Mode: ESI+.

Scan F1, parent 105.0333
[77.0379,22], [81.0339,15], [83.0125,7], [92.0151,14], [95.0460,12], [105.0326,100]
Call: Composition C7H5O+; not identified further. May be an in-source fragment. Eluted at 176 s.

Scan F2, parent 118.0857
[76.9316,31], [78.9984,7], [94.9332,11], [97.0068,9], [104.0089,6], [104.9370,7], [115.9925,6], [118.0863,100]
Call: Best ion formula, uncertain: C5H12NO2+. This scan alone may not settle the call. Eluted at 537 s.

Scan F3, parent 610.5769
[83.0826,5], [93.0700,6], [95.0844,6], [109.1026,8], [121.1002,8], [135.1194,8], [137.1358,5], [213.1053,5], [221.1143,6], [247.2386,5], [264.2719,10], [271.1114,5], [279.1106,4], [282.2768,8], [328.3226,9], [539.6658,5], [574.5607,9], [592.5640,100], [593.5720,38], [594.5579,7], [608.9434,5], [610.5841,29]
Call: Tentatively the lipid Cer 38:1;O3 (C38H75NO4, [M+H]+). Confidence 0.58. Eluted at 545 s.
Peak assignments: 610.5841 precursor; 592.5640 C38H74NO3+ (H2O lost); 328.3226 C20H42NO2+; 121.1002 C9H13+; 93.0700 C7H9+

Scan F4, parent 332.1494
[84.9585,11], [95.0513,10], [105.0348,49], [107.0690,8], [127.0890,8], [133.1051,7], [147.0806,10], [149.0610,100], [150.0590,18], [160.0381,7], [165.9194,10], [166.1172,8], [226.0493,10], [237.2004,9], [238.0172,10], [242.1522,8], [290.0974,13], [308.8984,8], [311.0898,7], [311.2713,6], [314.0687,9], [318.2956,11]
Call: Best ion formula, uncertain: C18H22NO5+. This ion alone may not settle the call. Eluted at 373 s.

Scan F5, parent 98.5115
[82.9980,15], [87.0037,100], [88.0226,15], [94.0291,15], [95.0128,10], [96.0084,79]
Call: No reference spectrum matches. No confident formula. Eluted at 278 s.

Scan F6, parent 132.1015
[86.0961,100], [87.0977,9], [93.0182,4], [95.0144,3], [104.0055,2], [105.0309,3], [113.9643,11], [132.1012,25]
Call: Tentatively Leucine, CC(C)CC(N)C(=O)O or a related isomer (C6H13NO2, [M+H]+). Class: Carboxylic acids and derivatives. Confidence 0.61. Eluted at 185 s.
Peak assignments: 132.1012 precursor; 86.0961 C5H12N+ (CH2O2 lost)
Chance of each structure for C6H13NO2 [M+H]+: Leucine, CC(C)CC(N)C(=O)O 0.61; Isoleucine, CCC(C)C(N)C(=O)O 0.07; not listed 0.32

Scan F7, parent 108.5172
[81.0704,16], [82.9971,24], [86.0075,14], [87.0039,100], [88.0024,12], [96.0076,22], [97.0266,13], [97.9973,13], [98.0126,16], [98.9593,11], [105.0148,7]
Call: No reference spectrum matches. No confident formula. Eluted at 375 s.

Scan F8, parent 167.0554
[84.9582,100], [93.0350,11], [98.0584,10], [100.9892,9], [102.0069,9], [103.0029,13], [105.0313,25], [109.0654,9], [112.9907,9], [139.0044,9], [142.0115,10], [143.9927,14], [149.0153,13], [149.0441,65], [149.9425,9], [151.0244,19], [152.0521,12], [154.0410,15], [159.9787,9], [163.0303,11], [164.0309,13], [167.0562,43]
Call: Best ion formula, uncertain: C5H11O6+. Some main peaks are unassigned, so the spectrum may be mixed. Eluted at 178 s.

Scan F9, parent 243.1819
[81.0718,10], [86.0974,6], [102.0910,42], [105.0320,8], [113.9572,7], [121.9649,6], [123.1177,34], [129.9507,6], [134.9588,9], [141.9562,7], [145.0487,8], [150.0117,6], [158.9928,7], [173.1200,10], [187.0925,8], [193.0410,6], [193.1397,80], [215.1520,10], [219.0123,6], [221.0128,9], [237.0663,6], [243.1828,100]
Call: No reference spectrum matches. No confident formula. By mass alone: 86.0974 C5H12N+. Eluted at 155 s.

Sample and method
Instrument: maXis
Study design: Longitudinal fecal metabolomics of human infant stool samples collected at about months of age. The design is observational, with sample groups such as delivery mode (C-section or vaginal) and recent antibiotic use.
Run details: run type: blank
Dataset: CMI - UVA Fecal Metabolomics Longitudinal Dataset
